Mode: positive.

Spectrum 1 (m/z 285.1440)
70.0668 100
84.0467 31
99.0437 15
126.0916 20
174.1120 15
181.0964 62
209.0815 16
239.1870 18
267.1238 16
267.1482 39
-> Best ion formula, uncertain: C13H21N2O5+. It comes off at 197 s.

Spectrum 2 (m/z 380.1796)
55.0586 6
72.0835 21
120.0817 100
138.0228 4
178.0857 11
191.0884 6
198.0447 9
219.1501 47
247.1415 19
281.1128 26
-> Tentatively Val-Phe-Asp, CC(C)C(N)C(=O)NC(Cc1ccccc1)C(=O)NC(CC(=O)O)C(=O)O or a related isomer (C18H25N3O6, [M+H]+). Likely class: Polypeptides. (p = 0.59). It comes off at 198 s.
Assigned peaks: 281.1128: C13H17N2O5+ (loss of C5H9NO) | 219.1501: C13H19N2O+ | 178.0857: C10H12NO2+ | 120.0817: C8H10N+
Possible structures for C18H25N3O6 [M+H]+ (probability): Val-Phe-Asp, CC(C)C(N)C(=O)NC(Cc1ccccc1)C(=O)NC(CC(=O)O)C(=O)O: 0.59 | something else: 0.41

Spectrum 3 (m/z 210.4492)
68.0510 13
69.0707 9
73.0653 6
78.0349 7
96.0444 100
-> Formula: undetermined. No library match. It comes off at 199 s.

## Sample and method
Source given for the study: vinegar
MS platform: Agilent 5977B,  TripleTOF5600
Material: commercial vinegar
Dataset: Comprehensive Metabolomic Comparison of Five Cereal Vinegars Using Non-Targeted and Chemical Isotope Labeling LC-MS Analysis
